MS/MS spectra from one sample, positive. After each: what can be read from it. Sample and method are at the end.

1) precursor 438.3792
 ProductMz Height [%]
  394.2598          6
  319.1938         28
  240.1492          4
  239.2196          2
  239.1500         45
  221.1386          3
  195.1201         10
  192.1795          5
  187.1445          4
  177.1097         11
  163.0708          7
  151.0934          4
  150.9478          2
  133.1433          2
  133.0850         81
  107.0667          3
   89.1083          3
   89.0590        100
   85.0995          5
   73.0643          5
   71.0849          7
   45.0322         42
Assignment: Likely formula C23H48O6 ([M+NH4]+, ion C23H52NO6+). Class: Organooxygen compounds. RT 4.0 min.
Annotated peaks: 73.0643 C4H9O+; 71.0849 C5H11+; 45.0322 C2H5O+
Structure candidates for C23H48O6 [M+NH4]+, most likely first: 2-[2-[2-[2-(2-tridecoxyethoxy)ethoxy]ethoxy]ethoxy]ethanol, CCCCCCCCCCCCCOCCOCCOCCOCCOCCO, p=0.13; CCCCCCCCCCCC(C)OCCOCCOCCOCCOCCO (in silico), p=0.08; CCCCCCCC(CCCCC)OCCOCCOCCOCCOCCO, p=0.03; none of these, p=0.76

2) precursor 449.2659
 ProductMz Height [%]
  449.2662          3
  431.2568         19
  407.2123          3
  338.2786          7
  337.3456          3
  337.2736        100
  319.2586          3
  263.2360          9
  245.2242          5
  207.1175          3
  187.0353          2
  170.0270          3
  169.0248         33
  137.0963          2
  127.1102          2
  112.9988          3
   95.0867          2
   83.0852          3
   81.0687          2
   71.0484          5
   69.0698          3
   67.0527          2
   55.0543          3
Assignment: Tentatively CCCCCC=CCC=CCCCCCCCC(=O)OCC(O)COP(=O)(O)OC or a related isomer (C22H41O7P, [M+H]+). RT 4.0 min.
Annotated peaks: 449.2662 precursor; 431.2568 C22H40O6P+ (loss of H2O); 337.2736 C21H37O3+ (loss of CH5O4P); 263.2360 C18H31O+ (loss of C4H11O6P); 245.2242 C18H29+; 169.0248 C4H10O5P+; 71.0484 C4H7O+
Structure candidates for C22H41O7P [M+H]+, most likely first: CCCCCC=CCC=CCCCCCCCC(=O)OCC(O)COP(=O)(O)OC, p=0.43; CCCCCC=CCC=CCCCCCCCC(=O)OC(CO)COP(=O)(O)OC (in silico), p=0.05; none of these, p=0.52

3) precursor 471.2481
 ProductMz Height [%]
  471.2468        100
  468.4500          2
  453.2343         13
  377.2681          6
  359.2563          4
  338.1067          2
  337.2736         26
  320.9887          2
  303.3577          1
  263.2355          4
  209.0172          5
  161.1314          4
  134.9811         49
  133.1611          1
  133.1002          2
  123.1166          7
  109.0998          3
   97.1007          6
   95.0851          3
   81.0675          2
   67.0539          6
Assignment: Likely formula C22H41O7P ([M+Na]+, ion C22H41NaO7P+). This scan alone may not settle the call. RT 4.1 min.
Annotated peaks: 471.2468 precursor; 453.2343 C22H39NaO6P+ (loss of H2O); 359.2563 C21H36NaO3+ (loss of CH5O4P); 337.2736 C21H37O3+ (loss of CH4NaO4P); 209.0172 C4H11NaO6P+; 161.1314 C12H17+; 134.9811 CH5NaO4P+; 123.1166 C9H15+; 109.0998 C8H13+; 97.1007 C7H13+; 95.0851 C7H11+; 67.0539 C5H7+
Structure candidates for C22H41O7P [M+Na]+, most likely first: CCCCCC=CCC=CCCCCCCCC(=O)OCC(O)COP(=O)(O)OC, p=0.39; CCCCCC=CCC=CCCCCCCCC(=O)OC(CO)COP(=O)(O)OC (in silico), p=0.05; none of these, p=0.56

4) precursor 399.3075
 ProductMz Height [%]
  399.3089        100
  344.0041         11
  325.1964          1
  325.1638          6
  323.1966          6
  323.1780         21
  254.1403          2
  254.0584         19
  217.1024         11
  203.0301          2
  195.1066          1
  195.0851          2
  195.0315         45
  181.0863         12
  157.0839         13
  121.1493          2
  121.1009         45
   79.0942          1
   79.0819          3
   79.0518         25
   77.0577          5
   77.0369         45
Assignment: Likely formula C21H44O5 ([M+Na]+, ion C21H44NaO5+). Class: Organooxygen compounds. Another ion of the same compound would help confirm this. RT 4.1 min.
Annotated peaks: 399.3089 precursor; 217.1024 C8H18NaO5+ (loss of C13H26); 157.0839 C6H14NaO3+; 121.1009 C9H13+

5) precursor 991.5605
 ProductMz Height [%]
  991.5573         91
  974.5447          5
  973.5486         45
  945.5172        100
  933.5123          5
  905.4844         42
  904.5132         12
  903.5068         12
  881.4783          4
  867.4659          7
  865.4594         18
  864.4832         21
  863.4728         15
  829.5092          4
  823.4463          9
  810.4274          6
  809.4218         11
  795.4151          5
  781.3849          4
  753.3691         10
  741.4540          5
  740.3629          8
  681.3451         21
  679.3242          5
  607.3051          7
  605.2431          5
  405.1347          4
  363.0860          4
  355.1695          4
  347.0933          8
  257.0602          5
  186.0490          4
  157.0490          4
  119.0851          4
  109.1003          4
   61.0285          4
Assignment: Losses from the precursor: H2O to 973.5486, C2H6O to 945.5172. RT 4.1 min.

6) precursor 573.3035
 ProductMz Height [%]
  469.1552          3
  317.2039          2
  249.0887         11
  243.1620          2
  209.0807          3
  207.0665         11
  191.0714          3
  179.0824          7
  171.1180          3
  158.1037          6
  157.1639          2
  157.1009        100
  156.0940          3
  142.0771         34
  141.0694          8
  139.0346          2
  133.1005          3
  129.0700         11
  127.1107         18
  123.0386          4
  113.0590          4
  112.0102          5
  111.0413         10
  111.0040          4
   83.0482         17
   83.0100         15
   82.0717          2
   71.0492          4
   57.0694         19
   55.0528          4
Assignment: Small ions: 157.1009 C12H13+, 141.0694 C11H9+, 129.0700 C10H9+, 57.0694 C4H9+. RT 4.1 min.

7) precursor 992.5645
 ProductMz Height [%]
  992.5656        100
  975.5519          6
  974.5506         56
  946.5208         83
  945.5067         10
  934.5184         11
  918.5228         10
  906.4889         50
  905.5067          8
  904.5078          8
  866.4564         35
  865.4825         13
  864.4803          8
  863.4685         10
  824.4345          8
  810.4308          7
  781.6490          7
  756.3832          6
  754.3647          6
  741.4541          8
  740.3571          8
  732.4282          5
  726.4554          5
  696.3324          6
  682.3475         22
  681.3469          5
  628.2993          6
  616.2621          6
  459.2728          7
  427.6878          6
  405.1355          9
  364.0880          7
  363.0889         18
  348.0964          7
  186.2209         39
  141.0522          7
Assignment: Losses from the precursor: H2O to 974.5506, C2H6O to 946.5208. RT 4.1 min.

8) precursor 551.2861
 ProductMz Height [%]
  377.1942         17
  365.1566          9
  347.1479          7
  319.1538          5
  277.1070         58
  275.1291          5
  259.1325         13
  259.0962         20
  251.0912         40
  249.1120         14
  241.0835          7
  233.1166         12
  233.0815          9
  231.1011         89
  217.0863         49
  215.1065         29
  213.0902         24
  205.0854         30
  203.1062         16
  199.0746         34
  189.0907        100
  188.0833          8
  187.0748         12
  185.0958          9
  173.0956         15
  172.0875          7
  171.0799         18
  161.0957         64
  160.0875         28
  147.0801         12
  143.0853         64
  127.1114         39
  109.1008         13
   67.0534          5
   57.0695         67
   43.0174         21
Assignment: Likely formula C29H42O10 ([M+H]+, ion C29H43O10+). RT 4.3 min.
Annotated peaks: 377.1942 C21H29O6+ (loss of C8H14O4); 365.1566 C19H25O7+ (loss of C10H18O3); 347.1479 C19H23O6+; 319.1538 C18H23O5+; 277.1070 C15H17O5+; 259.1325 C16H19O3+; 259.0962 C15H15O4+; 251.0912 C13H15O5+; 249.1120 C14H17O4+; 241.0835 C15H13O3+; 233.1166 C14H17O3+; 233.0815 C13H13O4+; 231.1011 C14H15O3+; 217.0863 C13H13O3+; 215.1065 C14H15O2+; 213.0902 C14H13O2+; 205.0854 C12H13O3+; 203.1062 C13H15O2+; 199.0746 C13H11O2+; 189.0907 C12H13O2+; 187.0748 C12H11O2+; 185.0958 C13H13O+; 173.0956 C12H13O+; 171.0799 C12H11O+; 161.0957 C11H13O+; 160.0875 C11H12O+•; 147.0801 C10H11O+; 143.0853 C11H11+; 127.1114 C8H15O+; 109.1008 C8H13+; 67.0534 C5H7+; 57.0695 C4H9+; 43.0174 C2H3O+
Structure candidates for C29H44O11 [M+H-H2O]+, most likely first: CCCCCCCC(=O)OC1C(O)C(C)=C2C1C(C)(OC(C)=O)CC(OC(=O)CCC)C1(O)C2OC(=O)C1(C)O, p=0.11; none of these, p=0.89

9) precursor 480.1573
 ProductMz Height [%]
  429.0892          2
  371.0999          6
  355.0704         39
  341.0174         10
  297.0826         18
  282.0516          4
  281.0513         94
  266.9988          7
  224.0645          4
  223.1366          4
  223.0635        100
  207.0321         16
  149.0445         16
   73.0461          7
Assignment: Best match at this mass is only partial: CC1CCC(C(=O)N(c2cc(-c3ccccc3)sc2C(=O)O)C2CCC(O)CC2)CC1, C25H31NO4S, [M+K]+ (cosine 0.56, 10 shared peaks). RT 4.4 min.

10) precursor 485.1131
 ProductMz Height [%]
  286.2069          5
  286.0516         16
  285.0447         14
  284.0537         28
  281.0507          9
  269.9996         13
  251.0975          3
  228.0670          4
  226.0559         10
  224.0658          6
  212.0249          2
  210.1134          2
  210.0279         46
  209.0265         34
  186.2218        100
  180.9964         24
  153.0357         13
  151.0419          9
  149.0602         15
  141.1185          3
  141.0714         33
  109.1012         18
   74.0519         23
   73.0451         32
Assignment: Tentative composition C23H21F3N2NaO3S+. Another ion of the same compound would help confirm this. RT 4.4 min.
Annotated peaks: 209.0265 C10H9O3S+; 151.0419 C5H11O3S+; 109.1012 C8H13+; 73.0451 C4H6F+

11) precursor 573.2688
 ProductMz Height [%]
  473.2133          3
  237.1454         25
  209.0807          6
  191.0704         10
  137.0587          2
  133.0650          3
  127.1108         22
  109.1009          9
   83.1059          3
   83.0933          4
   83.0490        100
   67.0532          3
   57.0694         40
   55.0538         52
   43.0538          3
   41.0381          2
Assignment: Likely Neohelmanthicin B, CC=C(C)C(=O)OC(c1cc(OC)c2c(c1)OCO2)C(C)OC(=O)C(C)(O)C(C)OC(=O)CCCCCCC (C29H42O10, [M+Na]+). RT 4.4 min.
Annotated peaks: 237.1454 C12H22NaO3+; 209.0807 C11H13O4+; 191.0704 C11H11O3+; 127.1108 C8H15O+; 109.1009 C8H13+; 83.0490 C5H7O+; 57.0694 C4H9+; 55.0538 C4H7+
Structure candidates for C29H42O10 [M+Na]+, most likely first: Neohelmanthicin B, CC=C(C)C(=O)OC(c1cc(OC)c2c(c1)OCO2)C(C)OC(=O)C(C)(O)C(C)OC(=O)CCCCCCC, p=0.77; none of these, p=0.23

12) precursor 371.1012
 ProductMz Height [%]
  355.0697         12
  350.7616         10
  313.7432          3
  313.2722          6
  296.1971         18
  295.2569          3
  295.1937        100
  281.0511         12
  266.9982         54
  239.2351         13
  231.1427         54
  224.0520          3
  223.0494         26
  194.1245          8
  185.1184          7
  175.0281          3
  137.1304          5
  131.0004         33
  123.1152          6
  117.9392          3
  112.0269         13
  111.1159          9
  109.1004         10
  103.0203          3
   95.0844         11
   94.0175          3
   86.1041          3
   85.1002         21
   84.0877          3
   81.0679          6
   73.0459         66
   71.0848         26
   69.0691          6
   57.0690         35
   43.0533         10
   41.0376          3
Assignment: Small ions: 111.1159 C8H15+, 109.1004 C8H13+, 85.1002 C6H13+, 71.0848 C5H11+, 69.0691 C5H9+, 57.0690 C4H9+, 43.0533 C3H7+. RT 4.4 min.

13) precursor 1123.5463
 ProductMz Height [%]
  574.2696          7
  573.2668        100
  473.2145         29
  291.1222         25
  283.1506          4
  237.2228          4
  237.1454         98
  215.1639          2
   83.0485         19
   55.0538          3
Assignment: Tentative composition C58H84NaO20+. RT 4.5 min.
Annotated peaks: 291.1222 C16H19O5+; 237.1454 C12H22NaO3+; 83.0485 C5H7O+

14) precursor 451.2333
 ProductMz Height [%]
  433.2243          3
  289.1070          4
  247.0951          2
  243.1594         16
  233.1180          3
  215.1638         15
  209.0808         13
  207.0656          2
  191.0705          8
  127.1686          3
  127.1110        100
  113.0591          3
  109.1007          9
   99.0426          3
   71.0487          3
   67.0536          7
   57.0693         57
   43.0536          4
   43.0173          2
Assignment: Candidate ion formulas, none certain: C24H35O8+, score 0.74; C25H31N4O4+, score 0.22. If right, neutral C24H34O8, [M+H]+. Assuming C24H35O8+: fragments: 289.1070 C16H17O5+, 243.1594 C13H23O4+, 215.1638 C12H23O3+, 209.0808 C11H13O4+, 191.0705 C11H11O3+, 127.1110 C8H15O+, 109.1007 C8H13+, 67.0536 C5H7+, 57.0693 C4H9+, 43.0536 C3H7+. RT 4.5 min.

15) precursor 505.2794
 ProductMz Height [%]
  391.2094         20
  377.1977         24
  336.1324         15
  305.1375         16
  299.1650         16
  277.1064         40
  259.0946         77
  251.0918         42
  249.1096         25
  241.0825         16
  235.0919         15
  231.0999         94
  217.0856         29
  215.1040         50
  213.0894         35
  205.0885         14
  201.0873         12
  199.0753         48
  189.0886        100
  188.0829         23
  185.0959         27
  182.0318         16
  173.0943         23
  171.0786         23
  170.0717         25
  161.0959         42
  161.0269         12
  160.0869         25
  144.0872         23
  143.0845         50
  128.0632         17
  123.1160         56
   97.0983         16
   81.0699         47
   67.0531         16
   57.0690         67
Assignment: Likely formula C28H40O8 ([M+H]+, ion C28H41O8+). RT 4.5 min.
Annotated peaks: 391.2094 C22H31O6+ (loss of C6H10O2); 305.1375 C17H21O5+; 299.1650 C19H23O3+; 277.1064 C15H17O5+; 259.0946 C15H15O4+; 251.0918 C13H15O5+; 249.1096 C14H17O4+; 231.0999 C14H15O3+; 217.0856 C13H13O3+; 213.0894 C14H13O2+; 199.0753 C13H11O2+; 188.0829 C12H12O2+•; 185.0959 C13H13O+; 173.0943 C12H13O+; 171.0786 C12H11O+; 170.0717 C12H10O+•; 161.0959 C11H13O+; 160.0869 C11H12O+•; 143.0845 C11H11+; 123.1160 C9H15+; 81.0699 C6H9+; 67.0531 C5H7+; 57.0690 C4H9+

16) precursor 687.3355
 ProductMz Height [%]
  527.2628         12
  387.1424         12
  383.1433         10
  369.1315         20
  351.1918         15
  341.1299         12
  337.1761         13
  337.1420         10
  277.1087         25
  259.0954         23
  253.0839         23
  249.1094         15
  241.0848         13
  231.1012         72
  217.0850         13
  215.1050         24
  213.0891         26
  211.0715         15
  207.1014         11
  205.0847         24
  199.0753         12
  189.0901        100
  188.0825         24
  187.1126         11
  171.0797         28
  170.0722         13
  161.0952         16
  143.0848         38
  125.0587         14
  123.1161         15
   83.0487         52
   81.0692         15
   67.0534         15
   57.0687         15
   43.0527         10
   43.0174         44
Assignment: Tentative composition C35H52NaO12+. This scan alone may not settle the call. RT 4.6 min.
Annotated peaks: 383.1433 C20H24NaO6+; 259.0954 C15H15O4+; 241.0848 C15H13O3+; 231.1012 C14H15O3+; 217.0850 C13H13O3+; 211.0715 C12H12NaO2+; 207.1014 C12H15O3+; 205.0847 C12H13O3+; 199.0753 C13H11O2+; 189.0901 C12H13O2+; 188.0825 C12H12O2+•; 171.0797 C12H11O+; 170.0722 C12H10O+•; 161.0952 C11H13O+; 143.0848 C11H11+; 125.0587 C7H9O2+; 123.1161 C9H15+; 83.0487 C5H7O+; 81.0692 C6H9+; 67.0534 C5H7+; 57.0687 C4H9+; 43.0174 C2H3O+

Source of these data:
Organism or sample type: Thapsia garganica
Preparation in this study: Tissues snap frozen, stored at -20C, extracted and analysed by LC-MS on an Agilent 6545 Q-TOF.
Project: Thapsia Chemical Defense
